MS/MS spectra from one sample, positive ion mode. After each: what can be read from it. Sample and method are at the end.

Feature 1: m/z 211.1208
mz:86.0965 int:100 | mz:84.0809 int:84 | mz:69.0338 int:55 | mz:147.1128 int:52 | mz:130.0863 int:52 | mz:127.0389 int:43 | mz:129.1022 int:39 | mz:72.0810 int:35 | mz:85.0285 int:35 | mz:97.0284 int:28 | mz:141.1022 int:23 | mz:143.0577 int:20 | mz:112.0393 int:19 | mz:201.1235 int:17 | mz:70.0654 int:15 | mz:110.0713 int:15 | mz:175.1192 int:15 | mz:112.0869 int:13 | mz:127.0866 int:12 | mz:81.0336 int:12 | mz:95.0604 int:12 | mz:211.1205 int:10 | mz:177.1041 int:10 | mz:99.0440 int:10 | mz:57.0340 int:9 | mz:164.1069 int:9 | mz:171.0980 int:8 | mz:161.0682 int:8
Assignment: Losses from the precursor: C5H8 to 143.0577. By mass alone: 147.1128 C6H15N2O2+, 141.1022 C7H13N2O+, 130.0863 C6H12NO2+, 129.1022 C6H13N2O+, 127.0866 C6H11N2O+, 112.0869 C5H10N3+, 112.0393 C5H6NO2+, 110.0713 C5H8N3+, 95.0604 C5H7N2+, 86.0965 C5H12N+, 84.0809 C5H10N+, 72.0810 C4H10N+, 70.0654 C4H8N+. Retention time: 0.3 min.

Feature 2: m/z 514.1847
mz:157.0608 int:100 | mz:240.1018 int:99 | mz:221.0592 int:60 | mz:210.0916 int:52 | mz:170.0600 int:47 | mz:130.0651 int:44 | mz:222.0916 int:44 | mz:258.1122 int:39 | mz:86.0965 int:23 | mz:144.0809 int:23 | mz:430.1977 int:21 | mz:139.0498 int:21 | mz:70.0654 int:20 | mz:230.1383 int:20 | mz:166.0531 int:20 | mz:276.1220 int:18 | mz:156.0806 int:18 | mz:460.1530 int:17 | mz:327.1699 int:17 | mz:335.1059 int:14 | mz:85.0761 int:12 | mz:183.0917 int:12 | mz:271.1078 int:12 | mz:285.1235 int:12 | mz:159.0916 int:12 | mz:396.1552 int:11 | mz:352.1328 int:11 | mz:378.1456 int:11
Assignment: Ranked ion formulas (unconfirmed): C22H32N3O9S+, score 0.11. Losses from the precursor: 3 H2O to 460.1530, C6H10O5 to 352.1328. By mass alone: 159.0916 C10H11N2+, 157.0608 C6H9N2O3+, 156.0806 C11H10N+, 144.0809 C10H10N+, 139.0498 C6H7N2O2+, 130.0651 C9H8N+, 86.0965 C5H12N+, 85.0761 C4H9N2+, 70.0654 C4H8N+. Retention time: 0.7 min.

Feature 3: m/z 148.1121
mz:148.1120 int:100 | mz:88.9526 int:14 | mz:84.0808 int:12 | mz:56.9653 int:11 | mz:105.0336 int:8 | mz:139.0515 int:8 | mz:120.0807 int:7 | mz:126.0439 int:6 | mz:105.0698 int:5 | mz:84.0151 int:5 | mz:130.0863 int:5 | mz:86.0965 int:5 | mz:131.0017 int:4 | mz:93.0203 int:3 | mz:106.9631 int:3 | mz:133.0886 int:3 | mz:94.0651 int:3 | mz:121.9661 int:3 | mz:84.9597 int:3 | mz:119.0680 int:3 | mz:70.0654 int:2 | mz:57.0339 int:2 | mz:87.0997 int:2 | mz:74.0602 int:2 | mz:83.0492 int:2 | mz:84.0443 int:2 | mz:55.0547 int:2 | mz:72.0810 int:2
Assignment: Ion formula probably C10H14N+. Retention time: 0.7 min.

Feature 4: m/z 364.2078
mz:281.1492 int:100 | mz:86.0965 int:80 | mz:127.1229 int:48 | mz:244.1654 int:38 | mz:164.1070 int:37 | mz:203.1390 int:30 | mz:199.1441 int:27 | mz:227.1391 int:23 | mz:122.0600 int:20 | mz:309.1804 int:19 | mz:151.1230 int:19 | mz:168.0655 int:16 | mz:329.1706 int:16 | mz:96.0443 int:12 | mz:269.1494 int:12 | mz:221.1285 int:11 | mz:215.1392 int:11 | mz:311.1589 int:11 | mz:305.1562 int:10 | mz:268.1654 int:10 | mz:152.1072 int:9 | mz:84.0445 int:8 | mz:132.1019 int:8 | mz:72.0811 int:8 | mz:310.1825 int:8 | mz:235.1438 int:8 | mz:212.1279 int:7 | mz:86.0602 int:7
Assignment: Ion formula probably C15H30N3O7+. Estimated probability 0.69. Retention time: 0.8 min.
Annotated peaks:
  72.0811 C4H10N+
  84.0445 C4H6NO+
  86.0602 C4H8NO+
  86.0965 C5H12N+
  96.0443 C5H6NO+
  122.0600 C7H8NO+
  127.1229 C7H15N2+
  132.1019 C6H14NO2+
  151.1230 C9H15N2+
  152.1072 C9H14NO+
  164.1070 C10H14NO+
  168.0655 C8H10NO3+ (loss of C7H20N2O4)
  199.1441 C10H19N2O2+ (loss of C5H11NO5)
  203.1390 C9H19N2O3+ (loss of C6H11NO4)
  212.1279 C11H18NO3+ (loss of C4H12N2O4)
  215.1392 C10H19N2O3+ (loss of C5H11NO4)
  221.1285 C12H17N2O2+ (loss of C3H13NO5)
  227.1391 C11H19N2O3+ (loss of C4H11NO4)
  235.1438 C13H19N2O2+ (loss of C2H11NO5)
  244.1654 C11H22N3O3+ (loss of C4H8O4)
  268.1654 C13H22N3O3+ (loss of C2H8O4)
  269.1494 C13H21N2O4+ (loss of C2H9NO3)
  281.1492 C14H21N2O4+ (loss of CH9NO3)
  311.1589 C15H23N2O5+ (loss of 2 H2O + NH3)
  329.1706 C15H25N2O6+ (loss of H2O + NH3)

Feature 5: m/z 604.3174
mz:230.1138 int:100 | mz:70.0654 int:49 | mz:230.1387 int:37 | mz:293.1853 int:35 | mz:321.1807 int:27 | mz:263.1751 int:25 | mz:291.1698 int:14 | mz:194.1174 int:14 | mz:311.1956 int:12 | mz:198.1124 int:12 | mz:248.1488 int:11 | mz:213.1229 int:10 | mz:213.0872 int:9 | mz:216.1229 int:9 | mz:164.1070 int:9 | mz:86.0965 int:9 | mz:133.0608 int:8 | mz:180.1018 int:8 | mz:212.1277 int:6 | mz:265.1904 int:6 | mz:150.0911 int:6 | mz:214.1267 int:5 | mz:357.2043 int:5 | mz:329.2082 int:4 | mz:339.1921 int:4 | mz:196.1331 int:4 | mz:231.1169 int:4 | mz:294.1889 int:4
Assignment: C26H46N5O11+; most likely C26H45N5O11 as [M+H]+. No structure assigned. Estimated probability 0.82. Retention time: 0.8 min.
Annotated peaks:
  70.0654 C4H8N+
  86.0965 C5H12N+
  133.0608 C4H9N2O3+
  150.0911 C9H12NO+
  164.1070 C10H14NO+
  180.1018 C10H14NO2+
  194.1174 C11H16NO2+
  196.1331 C11H18NO2+
  198.1124 C10H16NO3+
  212.1277 C11H18NO3+
  213.0872 C9H13N2O4+
  213.1229 C10H17N2O3+
  216.1229 C10H18NO4+
  230.1138 C9H16N3O4+
  230.1387 C11H20NO4+
  248.1488 C11H22NO5+
  263.1751 C15H23N2O2+
  265.1904 C15H25N2O2+
  291.1698 C16H23N2O3+
  293.1853 C16H25N2O3+
  311.1956 C16H27N2O4+
  321.1807 C17H25N2O4+
  329.2082 C16H29N2O5+
  339.1921 C17H27N2O5+

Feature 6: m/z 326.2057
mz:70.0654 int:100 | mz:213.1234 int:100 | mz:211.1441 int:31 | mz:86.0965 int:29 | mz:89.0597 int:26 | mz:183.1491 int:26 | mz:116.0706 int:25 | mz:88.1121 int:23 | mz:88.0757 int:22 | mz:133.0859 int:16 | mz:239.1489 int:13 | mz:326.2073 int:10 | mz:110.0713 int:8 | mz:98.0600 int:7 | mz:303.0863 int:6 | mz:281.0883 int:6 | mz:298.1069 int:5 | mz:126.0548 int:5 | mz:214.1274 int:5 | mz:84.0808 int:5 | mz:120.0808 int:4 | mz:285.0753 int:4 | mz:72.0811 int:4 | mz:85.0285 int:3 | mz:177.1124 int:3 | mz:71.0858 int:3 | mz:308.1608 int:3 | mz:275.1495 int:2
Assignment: Tentatively Ile-Pro-Pro, CCC(C)C(N)C(=O)N1CCCC1C(=O)N1CCCC1C(=O)O or a related isomer (C16H27N3O4, [M+H]+). Class: Polypeptides. Estimated probability 0.54. Retention time: 0.8 min.
Possible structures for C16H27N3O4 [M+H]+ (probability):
  Ile-Pro-Pro, CCC(C)C(N)C(=O)N1CCCC1C(=O)N1CCCC1C(=O)O, p=0.54
  Leu-Pro-Pro, CC(C)CC(N)C(=O)N1CCCC1C(=O)N1CCCC1C(=O)O, p=0.13
  none of these, p=0.33
Annotated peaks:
  70.0654 C4H8N+
  84.0808 C5H10N+
  86.0965 C5H12N+
  88.0757 C4H10NO+
  88.1121 C5H14N+
  98.0600 C5H8NO+
  110.0713 C5H8N3+
  116.0706 C5H10NO2+
  120.0808 C8H10N+
  126.0548 C6H8NO2+
  183.1491 C10H19N2O+ (loss of C6H9NO3)
  211.1441 C11H19N2O2+ (loss of C5H9NO2)
  213.1234 C10H17N2O3+ (loss of C6H11NO)
  326.2073 C16H28N3O4+ (precursor)

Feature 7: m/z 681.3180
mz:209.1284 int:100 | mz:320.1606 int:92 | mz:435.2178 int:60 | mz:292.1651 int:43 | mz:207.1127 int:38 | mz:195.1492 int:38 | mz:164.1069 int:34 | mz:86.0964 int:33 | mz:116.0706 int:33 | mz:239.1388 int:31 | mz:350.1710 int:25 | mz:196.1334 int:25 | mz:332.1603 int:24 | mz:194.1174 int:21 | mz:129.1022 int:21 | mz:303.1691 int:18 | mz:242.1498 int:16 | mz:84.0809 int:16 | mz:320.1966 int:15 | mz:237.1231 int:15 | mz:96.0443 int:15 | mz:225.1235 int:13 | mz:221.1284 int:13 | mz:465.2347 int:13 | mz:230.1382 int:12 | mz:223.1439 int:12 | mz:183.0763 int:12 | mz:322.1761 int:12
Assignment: Ranked ion formulas (unconfirmed): C28H49N4O15+, score 0.09. By mass alone: 129.1022 C6H13N2O+, 116.0706 C5H10NO2+, 96.0443 C5H6NO+, 86.0964 C5H12N+, 84.0809 C5H10N+. Retention time: 0.9 min.

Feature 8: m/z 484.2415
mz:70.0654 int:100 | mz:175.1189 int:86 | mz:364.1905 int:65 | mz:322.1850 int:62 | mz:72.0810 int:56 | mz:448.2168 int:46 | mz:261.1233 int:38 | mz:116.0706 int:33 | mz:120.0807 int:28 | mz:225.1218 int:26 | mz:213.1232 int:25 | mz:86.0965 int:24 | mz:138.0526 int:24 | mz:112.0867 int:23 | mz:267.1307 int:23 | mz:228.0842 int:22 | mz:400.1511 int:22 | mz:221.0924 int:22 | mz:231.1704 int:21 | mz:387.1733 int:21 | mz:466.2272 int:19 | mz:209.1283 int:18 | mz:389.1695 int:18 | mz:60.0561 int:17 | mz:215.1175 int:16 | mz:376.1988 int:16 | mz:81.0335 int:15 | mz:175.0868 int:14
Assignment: By mass alone: 120.0807 C8H10N+, 116.0706 C5H10NO2+, 112.0867 C5H10N3+, 86.0965 C5H12N+, 81.0335 C5H5O+, 72.0810 C4H10N+, 70.0654 C4H8N+. Retention time: 0.9 min.

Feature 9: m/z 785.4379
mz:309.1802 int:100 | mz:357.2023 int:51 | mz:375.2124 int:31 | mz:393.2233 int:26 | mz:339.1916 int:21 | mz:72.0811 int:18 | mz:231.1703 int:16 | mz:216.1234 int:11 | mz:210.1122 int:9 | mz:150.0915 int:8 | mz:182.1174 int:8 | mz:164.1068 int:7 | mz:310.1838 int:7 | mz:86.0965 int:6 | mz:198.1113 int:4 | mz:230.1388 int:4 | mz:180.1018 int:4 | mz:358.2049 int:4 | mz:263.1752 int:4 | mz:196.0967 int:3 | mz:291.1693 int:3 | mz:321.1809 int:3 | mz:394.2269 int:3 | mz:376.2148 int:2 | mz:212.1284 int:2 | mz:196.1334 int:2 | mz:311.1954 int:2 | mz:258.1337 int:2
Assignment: By mass alone: 150.0915 C9H12NO+, 86.0965 C5H12N+, 72.0811 C4H10N+. Retention time: 1.0 min.

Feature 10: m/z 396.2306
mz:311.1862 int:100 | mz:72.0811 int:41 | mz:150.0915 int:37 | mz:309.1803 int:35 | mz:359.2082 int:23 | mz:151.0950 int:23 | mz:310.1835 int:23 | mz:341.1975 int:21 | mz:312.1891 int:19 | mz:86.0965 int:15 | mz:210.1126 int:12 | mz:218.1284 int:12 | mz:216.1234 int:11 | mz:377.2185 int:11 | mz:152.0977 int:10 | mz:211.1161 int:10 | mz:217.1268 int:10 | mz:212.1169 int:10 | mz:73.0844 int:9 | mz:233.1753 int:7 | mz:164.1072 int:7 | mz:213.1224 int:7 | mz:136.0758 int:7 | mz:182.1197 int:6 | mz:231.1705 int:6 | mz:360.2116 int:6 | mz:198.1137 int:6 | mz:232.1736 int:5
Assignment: By mass alone: 164.1072 C10H14NO+, 150.0915 C9H12NO+, 136.0758 C8H10NO+, 86.0965 C5H12N+, 72.0811 C4H10N+. Retention time: 1.1 min.

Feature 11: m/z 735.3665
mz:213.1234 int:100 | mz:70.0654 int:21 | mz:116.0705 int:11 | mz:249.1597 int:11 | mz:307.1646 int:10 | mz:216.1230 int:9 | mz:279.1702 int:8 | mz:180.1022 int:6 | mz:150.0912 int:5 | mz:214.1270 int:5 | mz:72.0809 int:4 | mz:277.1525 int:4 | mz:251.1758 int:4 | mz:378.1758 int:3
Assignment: By mass alone: 116.0705 C5H10NO2+, 70.0654 C4H8N+. Retention time: 1.2 min.

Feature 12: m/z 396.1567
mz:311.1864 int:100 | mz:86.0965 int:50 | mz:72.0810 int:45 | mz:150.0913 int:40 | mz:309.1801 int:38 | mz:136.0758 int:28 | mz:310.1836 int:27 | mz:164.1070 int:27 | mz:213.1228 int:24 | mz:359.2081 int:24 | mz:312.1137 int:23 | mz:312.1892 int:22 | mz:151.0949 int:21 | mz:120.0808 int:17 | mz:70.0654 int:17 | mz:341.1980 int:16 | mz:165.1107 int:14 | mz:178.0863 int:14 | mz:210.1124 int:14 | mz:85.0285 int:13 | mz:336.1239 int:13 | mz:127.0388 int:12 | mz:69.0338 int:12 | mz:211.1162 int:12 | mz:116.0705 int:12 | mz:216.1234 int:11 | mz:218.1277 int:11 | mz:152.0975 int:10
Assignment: By mass alone: 164.1070 C10H14NO+, 150.0913 C9H12NO+, 136.0758 C8H10NO+, 120.0808 C8H10N+, 116.0705 C5H10NO2+, 86.0965 C5H12N+, 85.0285 C4H5O2+, 72.0810 C4H10N+, 70.0654 C4H8N+, 69.0338 C4H5O+. Retention time: 1.3 min.

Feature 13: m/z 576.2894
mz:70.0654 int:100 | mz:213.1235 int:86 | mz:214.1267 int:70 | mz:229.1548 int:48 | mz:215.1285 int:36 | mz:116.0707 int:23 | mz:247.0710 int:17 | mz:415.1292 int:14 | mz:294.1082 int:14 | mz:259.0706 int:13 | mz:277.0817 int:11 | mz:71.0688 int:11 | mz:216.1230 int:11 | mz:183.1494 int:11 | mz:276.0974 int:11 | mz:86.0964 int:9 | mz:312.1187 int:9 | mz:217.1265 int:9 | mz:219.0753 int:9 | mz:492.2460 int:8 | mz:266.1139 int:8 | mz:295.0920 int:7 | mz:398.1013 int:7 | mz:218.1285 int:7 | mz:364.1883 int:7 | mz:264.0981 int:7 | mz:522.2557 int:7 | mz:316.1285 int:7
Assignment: By mass alone: 116.0707 C5H10NO2+, 86.0964 C5H12N+, 70.0654 C4H8N+. Retention time: 1.3 min.

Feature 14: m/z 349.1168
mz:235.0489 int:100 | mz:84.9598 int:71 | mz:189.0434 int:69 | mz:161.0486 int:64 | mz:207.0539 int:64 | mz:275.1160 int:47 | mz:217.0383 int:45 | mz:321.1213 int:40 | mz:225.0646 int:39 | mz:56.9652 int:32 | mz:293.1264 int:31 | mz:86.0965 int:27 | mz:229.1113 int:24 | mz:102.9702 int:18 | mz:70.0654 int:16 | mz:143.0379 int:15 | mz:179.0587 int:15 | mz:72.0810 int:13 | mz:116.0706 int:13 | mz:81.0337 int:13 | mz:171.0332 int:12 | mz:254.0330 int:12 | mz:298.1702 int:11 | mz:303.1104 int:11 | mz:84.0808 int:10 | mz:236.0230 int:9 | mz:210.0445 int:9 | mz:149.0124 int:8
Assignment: Probably not a sample metabolite as such: calcium adduct ion, CaC13H25O8+. Estimated probability 0.61. Retention time: 1.4 min.

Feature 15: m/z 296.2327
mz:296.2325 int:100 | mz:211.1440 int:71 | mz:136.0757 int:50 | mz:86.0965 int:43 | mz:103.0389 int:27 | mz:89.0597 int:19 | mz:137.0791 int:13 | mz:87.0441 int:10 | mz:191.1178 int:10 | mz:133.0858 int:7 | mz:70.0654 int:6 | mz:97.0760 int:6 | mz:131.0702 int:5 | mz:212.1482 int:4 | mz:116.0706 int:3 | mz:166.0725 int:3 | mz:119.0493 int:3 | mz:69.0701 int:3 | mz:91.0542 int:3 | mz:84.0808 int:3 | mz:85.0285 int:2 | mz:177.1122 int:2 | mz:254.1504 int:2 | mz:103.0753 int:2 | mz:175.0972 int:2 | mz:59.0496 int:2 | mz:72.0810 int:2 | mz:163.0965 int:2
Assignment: Ranked ion formulas (unconfirmed): C16H30N3O2+, score 0.14. By mass alone: 136.0757 C8H10NO+, 97.0760 C5H9N2+, 89.0597 C4H9O2+, 87.0441 C4H7O2+, 86.0965 C5H12N+, 70.0654 C4H8N+. Retention time: 1.5 min.

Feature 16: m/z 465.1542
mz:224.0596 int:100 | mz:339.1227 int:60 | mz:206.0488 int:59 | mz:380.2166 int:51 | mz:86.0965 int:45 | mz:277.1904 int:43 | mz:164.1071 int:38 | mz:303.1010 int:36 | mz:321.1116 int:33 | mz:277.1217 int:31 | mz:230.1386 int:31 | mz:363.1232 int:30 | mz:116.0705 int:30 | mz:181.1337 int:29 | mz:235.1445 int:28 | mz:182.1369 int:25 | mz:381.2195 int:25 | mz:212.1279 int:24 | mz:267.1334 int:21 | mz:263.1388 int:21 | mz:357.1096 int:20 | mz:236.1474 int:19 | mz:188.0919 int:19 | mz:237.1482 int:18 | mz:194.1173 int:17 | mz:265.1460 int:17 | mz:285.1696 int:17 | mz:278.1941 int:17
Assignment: Losses from the precursor: C6H10O5 to 303.1010. By mass alone: 164.1071 C10H14NO+, 116.0705 C5H10NO2+, 86.0965 C5H12N+. Retention time: 1.5 min.

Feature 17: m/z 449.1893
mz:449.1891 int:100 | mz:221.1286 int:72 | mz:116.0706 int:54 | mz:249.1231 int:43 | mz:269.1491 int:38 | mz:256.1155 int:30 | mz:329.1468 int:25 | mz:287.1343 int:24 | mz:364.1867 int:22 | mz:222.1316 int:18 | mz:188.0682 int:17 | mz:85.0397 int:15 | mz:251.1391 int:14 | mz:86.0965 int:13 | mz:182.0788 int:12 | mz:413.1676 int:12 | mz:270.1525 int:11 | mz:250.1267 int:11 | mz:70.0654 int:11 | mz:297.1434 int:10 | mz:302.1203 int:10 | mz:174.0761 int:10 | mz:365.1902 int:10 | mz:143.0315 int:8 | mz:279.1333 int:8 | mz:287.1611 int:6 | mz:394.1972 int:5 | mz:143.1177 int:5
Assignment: C20H30N2NaO8+; most likely C20H30N2O8 as [M+Na]+. No structure assigned. Class: Carboxylic acids and derivatives. This ion alone may not settle the call. Estimated probability 0.83. Retention time: 1.6 min.
Annotated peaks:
  70.0654 C4H8N+
  85.0397 C3H5N2O+
  86.0965 C5H12N+
  116.0706 C5H10NO2+
  143.0315 C4H8NaO4+
  143.1177 C7H15N2O+
  174.0761 C7H12NO4+
  182.0788 C7H13NNaO3+
  188.0682 C9H11NNaO2+
  221.1286 C12H17N2O2+
  249.1231 C13H17N2O3+
  251.1391 C13H19N2O3+ (loss of C7H11NaO5)
  256.1155 C10H19NNaO5+ (loss of C10H11NO3)
  269.1491 C13H21N2O4+ (loss of C7H9NaO4)
  279.1333 C14H19N2O4+ (loss of C6H11NaO4)
  302.1203 C11H21NNaO7+ (loss of C9H9NO)
  329.1468 C16H22N2NaO4+ (loss of C4H8O4)
  449.1891 C20H30N2NaO8+ (precursor)

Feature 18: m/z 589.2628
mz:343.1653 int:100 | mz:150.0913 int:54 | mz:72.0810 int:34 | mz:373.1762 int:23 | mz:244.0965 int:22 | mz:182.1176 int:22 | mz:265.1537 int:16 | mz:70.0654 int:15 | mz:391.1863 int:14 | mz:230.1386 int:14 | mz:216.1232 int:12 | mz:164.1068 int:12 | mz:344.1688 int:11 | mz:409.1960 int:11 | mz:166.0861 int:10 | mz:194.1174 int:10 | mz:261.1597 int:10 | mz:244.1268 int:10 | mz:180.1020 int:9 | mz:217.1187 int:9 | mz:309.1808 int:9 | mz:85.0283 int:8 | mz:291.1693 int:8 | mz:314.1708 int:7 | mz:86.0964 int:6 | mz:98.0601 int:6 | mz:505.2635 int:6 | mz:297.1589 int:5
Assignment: Ion formula probably C26H41N2O13+. Estimated probability 0.59. Retention time: 1.6 min.
Annotated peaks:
  70.0654 C4H8N+
  72.0810 C4H10N+
  85.0283 C4H5O2+
  86.0964 C5H12N+
  98.0601 C5H8NO+
  150.0913 C9H12NO+
  164.1068 C10H14NO+
  166.0861 C9H12NO2+
  180.1020 C10H14NO2+
  182.1176 C10H16NO2+
  194.1174 C11H16NO2+
  216.1232 C10H18NO4+
  217.1187 C9H17N2O4+
  230.1386 C11H20NO4+
  244.0965 C14H14NO3+
  261.1597 C15H21N2O2+
  265.1537 C14H21N2O3+
  291.1693 C16H23N2O3+
  297.1589 C18H21N2O2+
  309.1808 C16H25N2O4+
  391.1863 C20H27N2O6+ (loss of C6H14O7)
  409.1960 C20H29N2O7+ (loss of C6H12O6)
  505.2635 C24H41O11+ (loss of C2N2O2)

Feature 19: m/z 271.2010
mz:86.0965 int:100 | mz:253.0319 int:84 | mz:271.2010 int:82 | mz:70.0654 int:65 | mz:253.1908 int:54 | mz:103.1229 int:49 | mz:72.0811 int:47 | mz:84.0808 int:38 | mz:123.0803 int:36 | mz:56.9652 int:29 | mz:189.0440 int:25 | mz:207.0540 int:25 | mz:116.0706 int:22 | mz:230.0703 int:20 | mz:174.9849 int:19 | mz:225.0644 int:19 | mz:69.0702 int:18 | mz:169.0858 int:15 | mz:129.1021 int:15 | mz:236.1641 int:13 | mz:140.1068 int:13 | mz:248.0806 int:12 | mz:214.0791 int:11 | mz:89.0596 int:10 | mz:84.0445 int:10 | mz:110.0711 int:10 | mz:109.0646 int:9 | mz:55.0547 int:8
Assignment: Ion formula probably C14H27N2O3+. Estimated probability 0.52. Retention time: 1.7 min.
Annotated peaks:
  55.0547 C4H7+
  69.0702 C5H9+
  70.0654 C4H8N+
  72.0811 C4H10N+ (loss of C10H17NO3)
  84.0445 C4H6NO+ (loss of C10H21NO2)
  84.0808 C5H10N+ (loss of C9H17NO3)
  86.0965 C5H12N+ (loss of C9H15NO3)
  103.1229 C5H15N2+ (loss of C9H12O3)
  109.0646 C7H9O+ (loss of C7H18N2O2)
  116.0706 C5H10NO2+ (loss of C9H17NO)
  123.0803 C8H11O+ (loss of C6H16N2O2)
  129.1021 C6H13N2O+ (loss of C8H14O2)
  140.1068 C8H14NO+ (loss of C6H13NO2)
  169.0858 C9H13O3+ (loss of C5H14N2)
  236.1641 C14H22NO2+ (loss of H2O + NH3)
  253.1908 C14H25N2O2+ (loss of H2O)
  271.2010 C14H27N2O3+ (precursor)

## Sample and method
Organism or sample type: Homo sapiens
MS platform: Q Exactive
Study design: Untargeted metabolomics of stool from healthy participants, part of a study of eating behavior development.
Sample metadata: extract: ethanol-water (9:1); material: stool; clinical group: healthy; method: C18 RP-UHPLC, Q Exactive, positive mode
Project: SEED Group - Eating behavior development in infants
